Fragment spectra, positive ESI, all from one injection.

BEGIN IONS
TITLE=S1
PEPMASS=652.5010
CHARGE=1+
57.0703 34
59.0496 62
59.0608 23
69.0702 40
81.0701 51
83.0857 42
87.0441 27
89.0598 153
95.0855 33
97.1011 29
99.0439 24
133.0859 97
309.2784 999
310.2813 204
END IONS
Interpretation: Tentatively CCCCCCCCC=CCCCCCCCC(=O)OCCOCCOCCOCCOCCOCCOCCOCCO or a related isomer (C34H66O10, [M+NH4]+). Likely class: Fatty Acyls. (p = 0.59). Observed at 315 s.
Chance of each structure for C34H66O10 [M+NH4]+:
- CCCCCCCCC=CCCCCCCCC(=O)OCCOCCOCCOCCOCCOCCOCCOCCO 0.59
- not listed 0.41
Assigned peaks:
- 309.2784 = C20H37O2+
- 83.0857 = C6H11+
- 81.0701 = C6H9+
- 59.0496 = C3H7O+

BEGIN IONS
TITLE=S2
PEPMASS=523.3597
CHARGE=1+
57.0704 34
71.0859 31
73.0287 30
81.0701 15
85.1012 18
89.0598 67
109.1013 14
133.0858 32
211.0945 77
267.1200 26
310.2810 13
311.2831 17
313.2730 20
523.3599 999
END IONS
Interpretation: Ion formula probably C28H52NaO7+. Observed at 315 s.
Assigned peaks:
- 523.3599 = precursor
- 313.2730 = C19H37O3+
- 267.1200 = C12H20NaO5+
- 211.0945 = C9H16NaO4+
- 109.1013 = C8H13+
- 85.1012 = C6H13+
- 81.0701 = C6H9+
- 73.0287 = C3H5O2+
- 71.0859 = C5H11+
- 57.0704 = C4H9+

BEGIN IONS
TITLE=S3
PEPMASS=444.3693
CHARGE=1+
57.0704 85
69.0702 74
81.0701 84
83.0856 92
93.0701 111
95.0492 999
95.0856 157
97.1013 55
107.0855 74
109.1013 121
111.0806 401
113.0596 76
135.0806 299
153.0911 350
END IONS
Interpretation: Ion formula probably C25H50NO5+. (p = 0.69). Observed at 316 s.
Assigned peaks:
- 153.0911 = C9H13O2+
- 113.0596 = C6H9O2+
- 111.0806 = C7H11O+
- 109.1013 = C8H13+
- 107.0855 = C8H11+
- 97.1013 = C7H13+
- 95.0856 = C7H11+
- 95.0492 = C6H7O+
- 93.0701 = C7H9+
- 83.0856 = C6H11+
- 81.0701 = C6H9+
- 69.0702 = C5H9+
- 57.0704 = C4H9+

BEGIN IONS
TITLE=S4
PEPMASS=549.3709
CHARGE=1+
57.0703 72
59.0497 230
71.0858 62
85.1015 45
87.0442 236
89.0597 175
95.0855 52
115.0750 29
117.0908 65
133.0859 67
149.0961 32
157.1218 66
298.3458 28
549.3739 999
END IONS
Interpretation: Low-mass fragments fit 95.0855 C7H11+, 89.0597 C4H9O2+, 87.0442 C4H7O2+, 85.1015 C6H13+, 71.0858 C5H11+, 59.0497 C3H7O+, 57.0703 C4H9+. Possible markers: 89.0597 (polyethylene glycol unit). Observed at 316 s.

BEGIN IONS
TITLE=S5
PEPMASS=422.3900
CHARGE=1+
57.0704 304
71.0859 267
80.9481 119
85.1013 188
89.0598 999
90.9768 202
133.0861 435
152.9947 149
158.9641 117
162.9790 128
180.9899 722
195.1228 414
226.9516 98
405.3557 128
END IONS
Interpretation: Low-mass fragments fit 89.0598 C4H9O2+, 85.1013 C6H13+, 71.0859 C5H11+, 57.0704 C4H9+. Possible markers: 89.0598 (polyethylene glycol unit). Observed at 317 s.

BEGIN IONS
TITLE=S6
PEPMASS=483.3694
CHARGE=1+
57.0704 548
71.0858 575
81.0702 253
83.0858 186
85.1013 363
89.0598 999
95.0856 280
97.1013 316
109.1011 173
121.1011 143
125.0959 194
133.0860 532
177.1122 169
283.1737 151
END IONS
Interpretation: Ion formula probably C28H51O6+. This ion alone may not settle the call. (p = 0.58). Observed at 317 s.
Assigned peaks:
- 109.1011 = C8H13+
- 97.1013 = C7H13+
- 95.0856 = C7H11+
- 85.1013 = C6H13+
- 83.0858 = C6H11+
- 81.0702 = C6H9+
- 71.0858 = C5H11+
- 57.0704 = C4H9+

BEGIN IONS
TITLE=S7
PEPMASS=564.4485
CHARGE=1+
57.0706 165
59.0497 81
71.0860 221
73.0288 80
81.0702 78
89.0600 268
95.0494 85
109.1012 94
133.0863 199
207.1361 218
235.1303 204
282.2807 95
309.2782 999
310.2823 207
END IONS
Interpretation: Tentatively CCCCCCCCC=CCCCCCCCC(=O)OCCOCCOCCOCCOCCOCCO or a related isomer (C30H58O8, [M+NH4]+). A better scan would help confirm this. (p = 0.50). Observed at 317 s.
Chance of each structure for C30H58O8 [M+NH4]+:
- CCCCCCCCC=CCCCCCCCC(=O)OCCOCCOCCOCCOCCOCCO 0.50
- not listed 0.50
Assigned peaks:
- 309.2782 = C20H37O2+
- 282.2807 = C18H36NO+
- 109.1012 = C8H13+
- 95.0494 = C6H7O+
- 81.0702 = C6H9+
- 73.0288 = C3H5O2+
- 71.0860 = C5H11+
- 59.0497 = C3H7O+
- 57.0706 = C4H9+

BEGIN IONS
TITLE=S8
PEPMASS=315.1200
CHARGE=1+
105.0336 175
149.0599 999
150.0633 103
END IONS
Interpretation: Likely Diethylene glycol dibenzoate, O=C(OCCOCCOC(=O)c1ccccc1)c1ccccc1 (C18H18O5, [M+H]+). (p = 0.84). Observed at 318 s.
Chance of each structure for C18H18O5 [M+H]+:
- Diethylene glycol dibenzoate, O=C(OCCOCCOC(=O)c1ccccc1)c1ccccc1 0.84
- not listed 0.16
Assigned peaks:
- 149.0599 = C9H9O2+ (piece *CCOC(=O)c1ccccc1)
- 105.0336 = C7H5O+ benzoyl

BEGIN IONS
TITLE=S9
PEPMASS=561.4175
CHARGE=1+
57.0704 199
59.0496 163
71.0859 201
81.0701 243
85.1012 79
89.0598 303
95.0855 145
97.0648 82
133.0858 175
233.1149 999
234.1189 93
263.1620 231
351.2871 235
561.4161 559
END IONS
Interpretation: Low-mass fragments fit 95.0855 C7H11+, 89.0598 C4H9O2+, 85.1012 C6H13+, 81.0701 C6H9+, 71.0859 C5H11+, 59.0496 C3H7O+, 57.0704 C4H9+. Possible markers: 89.0598 (polyethylene glycol unit). Observed at 318 s.

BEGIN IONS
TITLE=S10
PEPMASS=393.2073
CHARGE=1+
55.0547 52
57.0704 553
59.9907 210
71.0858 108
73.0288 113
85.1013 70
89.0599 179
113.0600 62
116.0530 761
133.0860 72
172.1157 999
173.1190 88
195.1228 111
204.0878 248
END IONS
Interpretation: C18H37N2OS3+; most likely C18H36N2OS3 as [M+H]+. No structure assigned. A better scan would help confirm this. (p = 0.80). Observed at 318 s.
Chance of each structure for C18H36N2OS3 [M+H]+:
- CCCCN(CCCC)C(=O)SSC(=S)N(CCCC)CCCC (in silico) 0.12
- not listed 0.88
Assigned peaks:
- 204.0878 = C9H18NS2+
- 172.1157 = C9H18NS+
- 116.0530 = C5H10NS+
- 85.1013 = C6H13+
- 71.0858 = C5H11+
- 59.9907 = CH2NS+
- 57.0704 = C4H9+
- 55.0547 = C4H7+

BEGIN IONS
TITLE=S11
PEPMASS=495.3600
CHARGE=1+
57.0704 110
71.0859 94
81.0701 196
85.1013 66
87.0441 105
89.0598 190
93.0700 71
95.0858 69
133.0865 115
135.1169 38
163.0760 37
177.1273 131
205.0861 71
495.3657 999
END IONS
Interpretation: Low-mass fragments fit 135.1169 C10H15+, 95.0858 C7H11+, 93.0700 C7H9+, 89.0598 C4H9O2+, 87.0441 C4H7O2+, 85.1013 C6H13+, 81.0701 C6H9+, 71.0859 C5H11+, 57.0704 C4H9+. Possible markers: 89.0598 (polyethylene glycol unit). Observed at 318 s.

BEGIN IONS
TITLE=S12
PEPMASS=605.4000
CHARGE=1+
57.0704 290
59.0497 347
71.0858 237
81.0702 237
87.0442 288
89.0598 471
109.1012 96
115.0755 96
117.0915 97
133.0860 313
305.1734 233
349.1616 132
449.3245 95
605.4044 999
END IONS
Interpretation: Ion formula probably C33H58NaO8+. A better scan would help confirm this. (p = 0.73). Observed at 319 s.
Assigned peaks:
- 605.4044 = precursor
- 349.1616 = C17H26NaO6+
- 117.0915 = C6H13O2+
- 115.0755 = C6H11O2+
- 109.1012 = C8H13+
- 87.0442 = C4H7O2+
- 81.0702 = C6H9+
- 71.0858 = C5H11+
- 59.0497 = C3H7O+
- 57.0704 = C4H9+

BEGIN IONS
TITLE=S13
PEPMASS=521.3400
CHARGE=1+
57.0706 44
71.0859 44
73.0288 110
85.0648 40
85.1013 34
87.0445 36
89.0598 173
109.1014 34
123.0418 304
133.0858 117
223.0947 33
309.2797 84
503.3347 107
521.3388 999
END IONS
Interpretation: Low-mass fragments fit 109.1014 C8H13+, 89.0598 C4H9O2+, 87.0445 C4H7O2+, 85.1013 C6H13+, 73.0288 C3H5O2+, 71.0859 C5H11+, 57.0706 C4H9+. Possible markers: 89.0598 (polyethylene glycol unit). Observed at 319 s.

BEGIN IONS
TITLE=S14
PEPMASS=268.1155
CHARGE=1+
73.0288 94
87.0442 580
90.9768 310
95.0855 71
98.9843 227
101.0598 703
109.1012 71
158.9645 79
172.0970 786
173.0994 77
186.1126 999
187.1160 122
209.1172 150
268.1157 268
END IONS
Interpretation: Ion formula probably C11H19NNaO5+. This ion alone may not settle the call. (p = 0.76). Observed at 320 s.
Assigned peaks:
- 268.1157 = precursor
- 186.1126 = C9H16NO3+ (C2H3NaO2 lost)
- 172.0970 = C8H14NO3+ (C3H5NaO2 lost)
- 109.1012 = C8H13+
- 101.0598 = C5H9O2+
- 95.0855 = C7H11+
- 87.0442 = C4H7O2+
- 73.0288 = C3H5O2+

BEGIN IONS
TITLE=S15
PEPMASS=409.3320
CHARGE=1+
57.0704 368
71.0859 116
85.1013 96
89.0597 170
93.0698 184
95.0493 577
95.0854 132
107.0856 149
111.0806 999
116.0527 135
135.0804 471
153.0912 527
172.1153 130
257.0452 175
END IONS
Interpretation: C25H45O4+; most likely C25H44O4 as [M+H]+. No structure assigned. (p = 0.76). Observed at 321 s.
Assigned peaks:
- 153.0912 = C9H13O2+
- 111.0806 = C7H11O+
- 107.0856 = C8H11+
- 95.0854 = C7H11+
- 95.0493 = C6H7O+
- 93.0698 = C7H9+
- 85.1013 = C6H13+
- 71.0859 = C5H11+
- 57.0704 = C4H9+

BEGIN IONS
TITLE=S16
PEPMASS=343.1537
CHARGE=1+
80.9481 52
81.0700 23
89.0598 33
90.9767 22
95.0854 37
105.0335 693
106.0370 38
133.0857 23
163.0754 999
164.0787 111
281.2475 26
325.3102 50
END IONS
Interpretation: [M+H]+ of C20H22O5; best candidate, uncertain: Di(propylene glycol) dibenzoate, CC(COCC(C)OC(=O)c1ccccc1)OC(=O)c1ccccc1. Likely class: Benzene and substituted derivatives. (p = 0.60). Observed at 321 s.
Chance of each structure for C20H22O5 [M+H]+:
- Di(propylene glycol) dibenzoate, CC(COCC(C)OC(=O)c1ccccc1)OC(=O)c1ccccc1 0.60
- 2-(2-benzoyloxypropoxy)propyl benzoate, CC(COC(=O)c1ccccc1)OCC(C)OC(=O)c1ccccc1 0.11
- 3-(3-benzoyloxypropoxy)propyl benzoate, O=C(OCCCOCCCOC(=O)c1ccccc1)c1ccccc1 0.10
- 2-(1-benzoyloxypropan-2-yloxy)propyl benzoate, CC(COC(=O)c1ccccc1)OC(C)COC(=O)c1ccccc1 0.09
- not listed 0.10
Assigned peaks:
- 163.0754 = C10H11O2+
- 105.0335 = C7H5O+

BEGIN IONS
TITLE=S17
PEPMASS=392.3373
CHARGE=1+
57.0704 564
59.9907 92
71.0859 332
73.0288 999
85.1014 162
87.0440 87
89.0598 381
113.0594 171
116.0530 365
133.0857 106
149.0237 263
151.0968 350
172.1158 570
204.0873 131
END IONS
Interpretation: C21H46NO5+; most likely C21H42O5 as [M+NH4]+. No structure assigned. (p = 0.75). Observed at 322 s.
Chance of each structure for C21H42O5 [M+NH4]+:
- CCCCCCCCCCCCCCOCCOCCOCCOC=O (in silico) 0.17
- not listed 0.83
Assigned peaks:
- 151.0968 = C6H15O4+
- 113.0594 = C6H9O2+
- 87.0440 = C4H7O2+
- 85.1014 = C6H13+
- 73.0288 = C3H5O2+
- 71.0859 = C5H11+
- 57.0704 = C4H9+

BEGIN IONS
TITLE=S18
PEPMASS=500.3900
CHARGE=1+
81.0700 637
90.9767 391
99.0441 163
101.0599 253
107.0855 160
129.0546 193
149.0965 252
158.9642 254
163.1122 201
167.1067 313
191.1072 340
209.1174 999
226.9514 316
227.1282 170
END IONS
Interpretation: C28H54NO6+; most likely C28H50O6 as [M+NH4]+. No structure assigned. (p = 0.90). Observed at 322 s.
Assigned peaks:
- 227.1282 = C12H19O4+
- 209.1174 = C12H17O3+
- 191.1072 = C12H15O2+
- 167.1067 = C10H15O2+
- 163.1122 = C11H15O+
- 129.0546 = C6H9O3+
- 107.0855 = C8H11+
- 101.0599 = C5H9O2+
- 99.0441 = C5H7O2+
- 81.0700 = C6H9+

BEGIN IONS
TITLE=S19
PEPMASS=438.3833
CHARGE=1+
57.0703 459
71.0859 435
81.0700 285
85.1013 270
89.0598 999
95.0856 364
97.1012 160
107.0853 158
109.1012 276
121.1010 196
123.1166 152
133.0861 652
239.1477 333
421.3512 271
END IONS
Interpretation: Low-mass fragments fit 123.1166 C9H15+, 109.1012 C8H13+, 107.0853 C8H11+, 97.1012 C7H13+, 95.0856 C7H11+, 89.0598 C4H9O2+, 85.1013 C6H13+, 81.0700 C6H9+, 71.0859 C5H11+, 57.0703 C4H9+. Possible markers: 89.0598 (polyethylene glycol unit). Observed at 324 s.

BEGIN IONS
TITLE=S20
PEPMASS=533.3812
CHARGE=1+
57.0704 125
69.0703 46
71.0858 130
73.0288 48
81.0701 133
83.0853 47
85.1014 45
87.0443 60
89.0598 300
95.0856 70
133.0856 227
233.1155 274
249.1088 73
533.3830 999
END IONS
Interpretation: Ion formula probably C30H54NaO6+. (p = 0.59). Observed at 325 s.
Assigned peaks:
- 533.3830 = precursor
- 249.1088 = C12H18NaO4+
- 233.1155 = C12H18NaO3+
- 95.0856 = C7H11+
- 87.0443 = C4H7O2+
- 85.1014 = C6H13+
- 83.0853 = C6H11+
- 81.0701 = C6H9+
- 73.0288 = C3H5O2+
- 71.0858 = C5H11+
- 69.0703 = C5H9+
- 57.0704 = C4H9+

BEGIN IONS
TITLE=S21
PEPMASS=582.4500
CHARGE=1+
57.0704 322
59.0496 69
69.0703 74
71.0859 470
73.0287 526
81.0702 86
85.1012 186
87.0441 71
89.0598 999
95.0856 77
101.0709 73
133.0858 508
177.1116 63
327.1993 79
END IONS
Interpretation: Low-mass fragments fit 101.0709 C4H9N2O+, 95.0856 C7H11+, 89.0598 C4H9O2+, 87.0441 C4H7O2+, 85.1012 C6H13+, 81.0702 C6H9+, 73.0287 C3H5O2+, 71.0859 C5H11+, 69.0703 C5H9+, 59.0496 C3H7O+, 57.0704 C4H9+. Possible markers: 89.0598 (polyethylene glycol unit). Observed at 325 s.

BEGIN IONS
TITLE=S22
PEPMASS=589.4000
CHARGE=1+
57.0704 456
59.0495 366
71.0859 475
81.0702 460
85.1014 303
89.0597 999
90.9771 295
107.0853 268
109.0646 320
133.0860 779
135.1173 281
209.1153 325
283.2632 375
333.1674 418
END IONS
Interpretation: Low-mass fragments fit 135.1173 C10H15+, 107.0853 C8H11+, 89.0597 C4H9O2+, 85.1014 C6H13+, 81.0702 C6H9+, 71.0859 C5H11+, 59.0495 C3H7O+, 57.0704 C4H9+. Possible markers: 89.0597 (polyethylene glycol unit). Observed at 325 s.

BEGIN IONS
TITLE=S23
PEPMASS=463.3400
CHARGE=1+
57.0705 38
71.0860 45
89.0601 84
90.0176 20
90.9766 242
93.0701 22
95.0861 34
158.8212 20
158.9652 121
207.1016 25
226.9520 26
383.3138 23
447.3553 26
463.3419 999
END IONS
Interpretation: Low-mass fragments fit 95.0861 C7H11+, 93.0701 C7H9+, 89.0601 C4H9O2+, 71.0860 C5H11+, 57.0705 C4H9+. Possible markers: 89.0601 (polyethylene glycol unit). Observed at 326 s.

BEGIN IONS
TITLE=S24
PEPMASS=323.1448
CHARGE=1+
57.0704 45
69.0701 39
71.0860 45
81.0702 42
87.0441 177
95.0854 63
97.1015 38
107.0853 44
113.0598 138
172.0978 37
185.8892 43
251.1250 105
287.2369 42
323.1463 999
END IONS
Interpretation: Ion formula probably C15H24NaO6+. A better scan would help confirm this. (p = 0.73). Observed at 327 s.
Assigned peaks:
- 323.1463 = precursor
- 251.1250 = C12H20NaO4+ (C3H4O2 lost)
- 113.0598 = C6H9O2+
- 107.0853 = C8H11+
- 97.1015 = C7H13+
- 95.0854 = C7H11+
- 87.0441 = C4H7O2+
- 81.0702 = C6H9+
- 71.0860 = C5H11+
- 69.0701 = C5H9+
- 57.0704 = C4H9+

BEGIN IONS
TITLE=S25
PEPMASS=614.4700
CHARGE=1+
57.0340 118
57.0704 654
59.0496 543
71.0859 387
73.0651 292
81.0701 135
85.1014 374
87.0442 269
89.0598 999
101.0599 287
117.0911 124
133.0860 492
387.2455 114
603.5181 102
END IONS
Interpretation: Low-mass fragments fit 89.0598 C4H9O2+, 87.0442 C4H7O2+, 85.1014 C6H13+, 81.0701 C6H9+, 73.0651 C4H9O+, 71.0859 C5H11+, 59.0496 C3H7O+, 57.0704 C4H9+, 57.0340 C3H5O+. Possible markers: 89.0598 (polyethylene glycol unit). Observed at 328 s.

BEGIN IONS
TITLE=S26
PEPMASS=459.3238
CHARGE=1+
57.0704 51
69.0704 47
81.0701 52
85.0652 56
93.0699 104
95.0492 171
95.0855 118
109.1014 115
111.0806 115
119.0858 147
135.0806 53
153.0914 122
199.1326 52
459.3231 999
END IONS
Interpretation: Ranked ion formulas (unconfirmed): C32H43O2+ (92% of fragment height); C24H47N2O4S+ (96% of fragment height); C25H48O5P+ (96% of fragment height). Low-mass fragments fit 119.0858 C9H11+, 109.1014 C8H13+, 95.0855 C7H11+, 93.0699 C7H9+, 85.0652 C5H9O+, 81.0701 C6H9+, 69.0704 C5H9+, 57.0704 C4H9+. Observed at 329 s.

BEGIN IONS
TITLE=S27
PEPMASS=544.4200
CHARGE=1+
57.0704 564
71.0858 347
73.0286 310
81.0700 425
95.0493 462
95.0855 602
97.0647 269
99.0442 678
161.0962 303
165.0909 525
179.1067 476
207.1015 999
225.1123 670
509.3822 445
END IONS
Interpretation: C30H58NO7+; most likely C30H54O7 as [M+NH4]+. No structure assigned. (p = 0.82). Observed at 329 s.
Assigned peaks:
- 509.3822 = C30H53O6+ (H2O + NH3 lost)
- 225.1123 = C12H17O4+
- 207.1015 = C12H15O3+
- 179.1067 = C11H15O2+
- 165.0909 = C10H13O2+
- 161.0962 = C11H13O+
- 99.0442 = C5H7O2+
- 97.0647 = C6H9O+
- 95.0855 = C7H11+
- 95.0493 = C6H7O+
- 81.0700 = C6H9+
- 73.0286 = C3H5O2+
- 71.0858 = C5H11+
- 57.0704 = C4H9+

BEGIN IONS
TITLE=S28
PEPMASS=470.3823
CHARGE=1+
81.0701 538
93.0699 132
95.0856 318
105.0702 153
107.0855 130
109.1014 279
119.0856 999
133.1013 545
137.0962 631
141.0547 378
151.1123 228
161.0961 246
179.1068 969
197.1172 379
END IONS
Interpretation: Ion formula probably C27H52NO5+. This ion alone may not settle the call. (p = 0.72). Observed at 330 s.
Assigned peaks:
- 197.1172 = C11H17O3+
- 179.1068 = C11H15O2+
- 161.0961 = C11H13O+
- 151.1123 = C10H15O+
- 141.0547 = C7H9O3+
- 137.0962 = C9H13O+
- 119.0856 = C9H11+
- 109.1014 = C8H13+
- 107.0855 = C8H11+
- 105.0702 = C8H9+
- 95.0856 = C7H11+
- 93.0699 = C7H9+
- 81.0701 = C6H9+

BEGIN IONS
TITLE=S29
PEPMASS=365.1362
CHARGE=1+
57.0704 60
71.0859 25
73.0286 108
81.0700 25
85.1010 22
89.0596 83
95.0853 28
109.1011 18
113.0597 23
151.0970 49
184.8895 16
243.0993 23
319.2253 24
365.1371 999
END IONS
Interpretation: [M+Na]+ of C20H22O5; best candidate, uncertain: Di(propylene glycol) dibenzoate, CC(COCC(C)OC(=O)c1ccccc1)OC(=O)c1ccccc1. This ion alone may not settle the call. (p = 0.52). Observed at 330 s.
Assigned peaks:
- 365.1371 = precursor
- 243.0993 = C13H16NaO3+
- 151.0970 = C6H15O4+
- 113.0597 = C6H9O2+
- 109.1011 = C8H13+
- 95.0853 = C7H11+
- 85.1010 = C6H13+
- 81.0700 = C6H9+
- 73.0286 = C3H5O2+
- 71.0859 = C5H11+
- 57.0704 = C4H9+

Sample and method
Organism or sample type: Homo sapiens
Acquired on: Q Exactive
Sample metadata: material: oral cavity swab; extract: ethanol-water (9:1); time: day 7; method: C18 reverse phase, positive ESI, Q Exactive
